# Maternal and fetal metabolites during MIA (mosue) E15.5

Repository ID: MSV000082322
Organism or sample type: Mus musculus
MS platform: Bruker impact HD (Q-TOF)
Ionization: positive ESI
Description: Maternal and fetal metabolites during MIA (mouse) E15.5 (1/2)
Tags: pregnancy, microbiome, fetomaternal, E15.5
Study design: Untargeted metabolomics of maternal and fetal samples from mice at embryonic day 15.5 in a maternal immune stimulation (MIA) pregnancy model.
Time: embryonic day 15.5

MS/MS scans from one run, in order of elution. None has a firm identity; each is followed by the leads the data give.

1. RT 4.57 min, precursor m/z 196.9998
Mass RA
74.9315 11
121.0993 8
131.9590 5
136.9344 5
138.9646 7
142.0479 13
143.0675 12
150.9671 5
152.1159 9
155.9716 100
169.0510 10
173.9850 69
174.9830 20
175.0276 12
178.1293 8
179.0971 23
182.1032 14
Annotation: Reads as inorganic or metal-containing ion. A better scan would help confirm this. Estimated probability 0.76.

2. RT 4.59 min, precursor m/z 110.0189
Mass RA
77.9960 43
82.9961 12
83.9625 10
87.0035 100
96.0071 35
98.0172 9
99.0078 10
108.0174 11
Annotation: Likely magnesium adduct ion: MgC2H7O2Na+. Estimated probability 0.81.

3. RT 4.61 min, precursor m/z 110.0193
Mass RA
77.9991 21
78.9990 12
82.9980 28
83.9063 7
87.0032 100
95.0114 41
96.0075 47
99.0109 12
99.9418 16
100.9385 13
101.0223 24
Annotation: Likely magnesium adduct ion: MgC2H7O2Na+. A better scan would help confirm this. Estimated probability 0.80.

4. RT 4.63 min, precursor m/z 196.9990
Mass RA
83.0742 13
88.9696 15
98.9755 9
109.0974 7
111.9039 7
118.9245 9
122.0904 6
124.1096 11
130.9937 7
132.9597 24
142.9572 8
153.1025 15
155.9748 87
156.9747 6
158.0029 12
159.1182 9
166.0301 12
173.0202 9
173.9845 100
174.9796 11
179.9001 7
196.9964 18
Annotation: Reads as inorganic or metal-containing ion. Estimated probability 0.80.

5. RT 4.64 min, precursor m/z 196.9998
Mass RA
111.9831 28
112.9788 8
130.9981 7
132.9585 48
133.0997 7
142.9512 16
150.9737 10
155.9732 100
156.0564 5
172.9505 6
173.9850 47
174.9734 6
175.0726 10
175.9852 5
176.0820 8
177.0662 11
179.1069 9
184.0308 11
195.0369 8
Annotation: Reads as inorganic or metal-containing ion. Estimated probability 0.80.

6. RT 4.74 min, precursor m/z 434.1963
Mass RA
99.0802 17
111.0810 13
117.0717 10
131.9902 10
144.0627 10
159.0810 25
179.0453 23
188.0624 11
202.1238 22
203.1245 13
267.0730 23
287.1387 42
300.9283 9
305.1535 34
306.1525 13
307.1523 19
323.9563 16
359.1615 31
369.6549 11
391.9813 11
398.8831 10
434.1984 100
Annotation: Neutral losses: C2H5NO2 to 359.1615, C5H7NO3 to 305.1535. No confident formula. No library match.

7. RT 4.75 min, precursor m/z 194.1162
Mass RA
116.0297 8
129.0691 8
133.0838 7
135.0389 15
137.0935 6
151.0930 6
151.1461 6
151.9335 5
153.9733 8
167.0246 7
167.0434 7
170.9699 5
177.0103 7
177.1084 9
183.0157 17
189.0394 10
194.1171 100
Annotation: Best ion formula, uncertain: C11H16NO2+. A better scan would help confirm this.

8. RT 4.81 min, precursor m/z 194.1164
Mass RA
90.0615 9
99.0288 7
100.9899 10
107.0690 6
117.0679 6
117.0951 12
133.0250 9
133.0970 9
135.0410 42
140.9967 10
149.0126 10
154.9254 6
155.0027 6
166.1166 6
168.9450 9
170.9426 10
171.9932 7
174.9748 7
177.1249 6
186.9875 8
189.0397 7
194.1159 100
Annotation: Best ion formula, uncertain: C11H16NO2+. A better scan would help confirm this.

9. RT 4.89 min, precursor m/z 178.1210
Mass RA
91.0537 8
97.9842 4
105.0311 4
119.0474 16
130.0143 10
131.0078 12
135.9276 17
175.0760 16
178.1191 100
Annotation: Neutral losses: C3H9N to 119.0474. No confident formula. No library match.

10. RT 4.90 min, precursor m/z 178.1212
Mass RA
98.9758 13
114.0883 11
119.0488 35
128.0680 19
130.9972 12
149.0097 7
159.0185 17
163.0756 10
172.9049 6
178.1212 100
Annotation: Best ion formula, uncertain: C11H16NO+. A better scan would help confirm this.

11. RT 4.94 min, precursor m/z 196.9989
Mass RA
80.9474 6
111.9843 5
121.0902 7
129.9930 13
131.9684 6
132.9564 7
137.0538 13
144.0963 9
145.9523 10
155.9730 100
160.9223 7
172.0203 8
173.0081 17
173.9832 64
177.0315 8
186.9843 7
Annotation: Reads as inorganic or metal-containing ion. Estimated probability 0.80.

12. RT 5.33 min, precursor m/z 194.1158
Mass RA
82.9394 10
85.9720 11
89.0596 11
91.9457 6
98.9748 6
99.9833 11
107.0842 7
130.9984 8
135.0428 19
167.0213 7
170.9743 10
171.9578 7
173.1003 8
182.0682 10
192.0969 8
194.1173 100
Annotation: Best ion formula, uncertain: C11H16NO2+. A better scan would help confirm this.

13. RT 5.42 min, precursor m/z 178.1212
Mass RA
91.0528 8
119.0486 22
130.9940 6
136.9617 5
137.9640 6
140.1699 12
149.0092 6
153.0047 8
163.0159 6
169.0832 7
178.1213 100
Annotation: Best ion formula, uncertain: C11H16NO+. A better scan would help confirm this.

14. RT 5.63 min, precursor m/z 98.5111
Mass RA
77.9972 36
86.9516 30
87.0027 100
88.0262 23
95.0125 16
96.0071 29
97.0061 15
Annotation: No confident formula. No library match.

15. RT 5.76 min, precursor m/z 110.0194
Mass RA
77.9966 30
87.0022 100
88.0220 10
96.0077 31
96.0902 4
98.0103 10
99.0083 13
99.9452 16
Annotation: Likely magnesium adduct ion: MgC2H7O2Na+. Estimated probability 0.81.

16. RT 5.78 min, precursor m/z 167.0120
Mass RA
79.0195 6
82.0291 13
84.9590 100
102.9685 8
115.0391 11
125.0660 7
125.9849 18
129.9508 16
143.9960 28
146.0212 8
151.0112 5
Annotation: Reads as inorganic or metal-containing ion. Estimated probability 0.80.

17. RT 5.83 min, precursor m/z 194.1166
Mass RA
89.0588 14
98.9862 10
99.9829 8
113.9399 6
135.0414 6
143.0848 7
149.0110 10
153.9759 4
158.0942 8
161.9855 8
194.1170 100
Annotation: Best ion formula, uncertain: C11H16NO2+. A better scan would help confirm this.

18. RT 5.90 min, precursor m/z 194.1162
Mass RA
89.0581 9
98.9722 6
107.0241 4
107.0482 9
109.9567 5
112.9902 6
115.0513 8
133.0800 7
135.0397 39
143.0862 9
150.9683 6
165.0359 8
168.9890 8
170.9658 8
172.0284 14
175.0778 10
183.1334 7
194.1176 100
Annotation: Best ion formula, uncertain: C11H16NO2+. A better scan would help confirm this.

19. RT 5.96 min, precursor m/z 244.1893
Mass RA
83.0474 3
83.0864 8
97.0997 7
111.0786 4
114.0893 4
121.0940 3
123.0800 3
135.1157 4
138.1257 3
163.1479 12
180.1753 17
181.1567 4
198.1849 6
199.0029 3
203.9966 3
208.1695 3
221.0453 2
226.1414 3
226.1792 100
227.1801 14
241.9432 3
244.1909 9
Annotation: Ion C13H26NO3+, likely [M+H]+ of C13H25NO3; structure open. A better scan would help confirm this. Estimated probability 0.89.
Candidates for C13H25NO3 [M+H]+, with the chance of each: N-Undecanoylglycine, CCCCCCCCCCC(=O)NCC(=O)O, p=0.29; none of these, p=0.71
Peaks: 97.0997 C7H13+; 163.1479 C12H19+; 198.1849 C12H24NO+; 226.1792 C13H24NO2+; 244.1909 C13H26NO3+ (precursor)

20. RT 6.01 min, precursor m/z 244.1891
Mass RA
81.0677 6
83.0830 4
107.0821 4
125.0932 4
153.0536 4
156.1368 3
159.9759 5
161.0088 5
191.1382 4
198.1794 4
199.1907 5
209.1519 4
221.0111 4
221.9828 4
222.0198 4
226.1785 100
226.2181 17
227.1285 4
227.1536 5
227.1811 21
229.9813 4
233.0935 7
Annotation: Ion C13H26NO3+, likely [M+H]+ of C13H25NO3; structure open. Estimated probability 0.71.
Peaks: 209.1519 C13H21O2+; 226.1785 C13H24NO2+

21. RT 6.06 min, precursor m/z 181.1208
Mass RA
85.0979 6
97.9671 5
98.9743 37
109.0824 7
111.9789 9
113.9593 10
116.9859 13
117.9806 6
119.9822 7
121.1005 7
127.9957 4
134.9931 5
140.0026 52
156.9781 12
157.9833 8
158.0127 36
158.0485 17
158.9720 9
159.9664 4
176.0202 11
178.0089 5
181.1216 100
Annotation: Neutral losses: C2H4O2 to 121.1005. No confident formula. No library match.

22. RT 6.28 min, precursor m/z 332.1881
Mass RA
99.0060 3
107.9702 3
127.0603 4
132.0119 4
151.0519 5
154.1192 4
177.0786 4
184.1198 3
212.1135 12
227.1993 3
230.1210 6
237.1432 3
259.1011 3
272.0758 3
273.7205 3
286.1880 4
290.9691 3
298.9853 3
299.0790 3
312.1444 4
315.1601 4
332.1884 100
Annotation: Neutral losses: NH3 to 315.1601. No confident formula. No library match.
